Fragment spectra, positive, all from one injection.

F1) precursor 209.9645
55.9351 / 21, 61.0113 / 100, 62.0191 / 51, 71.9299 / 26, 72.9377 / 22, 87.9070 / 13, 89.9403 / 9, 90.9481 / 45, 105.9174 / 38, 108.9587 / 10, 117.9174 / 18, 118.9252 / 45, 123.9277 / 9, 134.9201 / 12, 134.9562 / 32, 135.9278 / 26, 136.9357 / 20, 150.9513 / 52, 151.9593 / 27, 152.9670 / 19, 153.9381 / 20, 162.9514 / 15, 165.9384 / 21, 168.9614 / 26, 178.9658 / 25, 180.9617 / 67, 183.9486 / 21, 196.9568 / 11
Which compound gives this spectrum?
Reads as inorganic or metal-containing ion. Confidence 0.80. Elutes at 45 s.

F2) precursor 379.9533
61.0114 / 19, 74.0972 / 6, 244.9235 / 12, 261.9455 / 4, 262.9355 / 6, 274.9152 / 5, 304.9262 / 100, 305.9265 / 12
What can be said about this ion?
Reads as inorganic or metal-containing ion. Confidence 0.80. Elutes at 50 s.

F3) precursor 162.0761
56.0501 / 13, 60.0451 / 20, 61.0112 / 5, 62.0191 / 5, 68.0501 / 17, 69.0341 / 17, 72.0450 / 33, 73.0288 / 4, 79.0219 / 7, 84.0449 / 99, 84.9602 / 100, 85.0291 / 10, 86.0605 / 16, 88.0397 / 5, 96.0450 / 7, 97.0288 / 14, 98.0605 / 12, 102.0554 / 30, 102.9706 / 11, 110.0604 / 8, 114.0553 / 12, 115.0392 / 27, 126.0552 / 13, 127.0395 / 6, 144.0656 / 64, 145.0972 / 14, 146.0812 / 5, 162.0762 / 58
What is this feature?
The ion is C6H12NO4+. Confidence 1.00. Elutes at 43 s.
Annotated peaks: 56.0501 = C3H6N+ | 60.0451 = C2H6NO+ | 68.0501 = C4H6N+ (C2H6O4 lost) | 69.0341 = C4H5O+ (C2H7NO3 lost) | 72.0450 = C3H6NO+ (C3H6O3 lost) | 73.0288 = C3H5O2+ (C3H7NO2 lost) | 84.0449 = C4H6NO+ (C2H6O3 lost) | 85.0291 = C4H5O2+ (C2H7NO2 lost) | 86.0605 = C4H8NO+ (C2H4O3 lost) | 88.0397 = C3H6NO2+ (C3H6O2 lost) | 96.0450 = C5H6NO+ (CH6O3 lost) | 97.0288 = C5H5O2+ (CH7NO2 lost) | 98.0605 = C5H8NO+ (CH2O2 + H2O lost) | 102.0554 = C4H8NO2+ (C2H4O2 lost) | 114.0553 = C5H8NO2+ (CH4O2 lost) | 115.0392 = C5H7O3+ (CH5NO lost) | 126.0552 = C6H8NO2+ (2 H2O lost) | 127.0395 = C6H7O3+ (H2O + NH3 lost) | 144.0656 = C6H10NO3+ (H2O lost) | 162.0762 = C6H12NO4+ precursor
Structure candidates for C6H13NO5 [M+H-H2O]+, most likely first: 3-amino-3-deoxy-glucopyranose, NC1C(O)C(O)OC(CO)C1O: 0.08 | Kanosamine, NC(C(O)C=O)C(O)C(O)CO: 0.05 | Glucosamine, NC1C(O)OC(CO)C(O)C1O: 0.05 | 2-amino-3,4,5,6-tetrahydroxyhexanal, NC(C=O)C(O)C(O)C(O)CO: 0.03 | something else: 0.79

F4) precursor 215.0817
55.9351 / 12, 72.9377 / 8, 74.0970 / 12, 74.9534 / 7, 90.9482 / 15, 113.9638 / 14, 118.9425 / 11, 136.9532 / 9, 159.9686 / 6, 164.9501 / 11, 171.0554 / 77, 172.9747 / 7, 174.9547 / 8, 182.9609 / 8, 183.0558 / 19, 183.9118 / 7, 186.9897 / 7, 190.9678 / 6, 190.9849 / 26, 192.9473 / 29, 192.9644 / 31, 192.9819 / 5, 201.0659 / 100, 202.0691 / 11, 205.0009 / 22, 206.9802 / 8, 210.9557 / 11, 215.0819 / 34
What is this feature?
Ion formula probably C12H11N2O2+. Elutes at 114 s.

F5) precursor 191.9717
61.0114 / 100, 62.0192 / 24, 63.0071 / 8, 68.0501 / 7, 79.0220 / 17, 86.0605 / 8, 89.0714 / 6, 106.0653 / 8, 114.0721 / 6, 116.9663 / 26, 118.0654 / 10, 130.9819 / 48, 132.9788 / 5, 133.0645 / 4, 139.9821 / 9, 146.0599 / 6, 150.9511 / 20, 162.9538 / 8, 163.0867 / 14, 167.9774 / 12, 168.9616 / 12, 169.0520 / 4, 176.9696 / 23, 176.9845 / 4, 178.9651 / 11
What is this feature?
Formula: undetermined. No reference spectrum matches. Elutes at 38 s.

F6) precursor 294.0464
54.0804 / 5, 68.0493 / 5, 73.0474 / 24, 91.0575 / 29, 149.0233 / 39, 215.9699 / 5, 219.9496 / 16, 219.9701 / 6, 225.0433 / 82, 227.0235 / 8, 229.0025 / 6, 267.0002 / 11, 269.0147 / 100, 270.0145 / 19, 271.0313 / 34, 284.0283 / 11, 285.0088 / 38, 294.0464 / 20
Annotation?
Low-mass fragments fit 68.0493 C4H6N+. Formula: undetermined. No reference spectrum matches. Elutes at 12 s.

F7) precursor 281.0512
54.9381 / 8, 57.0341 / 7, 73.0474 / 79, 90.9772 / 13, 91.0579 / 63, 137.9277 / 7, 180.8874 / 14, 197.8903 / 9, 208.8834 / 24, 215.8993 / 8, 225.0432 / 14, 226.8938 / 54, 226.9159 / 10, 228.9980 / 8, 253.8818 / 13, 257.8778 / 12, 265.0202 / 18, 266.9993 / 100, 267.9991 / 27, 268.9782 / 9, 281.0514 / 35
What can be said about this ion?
Reads as siloxane background ion. Confidence 0.95. Elutes at 18 s.

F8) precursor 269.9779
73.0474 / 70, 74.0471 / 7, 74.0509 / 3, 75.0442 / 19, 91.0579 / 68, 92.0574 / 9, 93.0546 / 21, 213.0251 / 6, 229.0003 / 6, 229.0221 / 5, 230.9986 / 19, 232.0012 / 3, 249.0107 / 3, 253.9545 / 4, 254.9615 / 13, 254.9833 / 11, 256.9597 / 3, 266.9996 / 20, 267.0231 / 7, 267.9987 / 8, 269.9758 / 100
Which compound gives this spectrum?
Formula: undetermined. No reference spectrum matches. Elutes at 13 s.

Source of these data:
MS platform: Q Exactive HF
Preparation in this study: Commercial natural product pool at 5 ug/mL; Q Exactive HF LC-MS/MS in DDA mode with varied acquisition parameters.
Material: commercial natural products pool
Dose: 5 ug/mL
Method: DDA, isolation window setting 3
Project: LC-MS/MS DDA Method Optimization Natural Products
Keywords: Natural compounds, Parameters, DDA
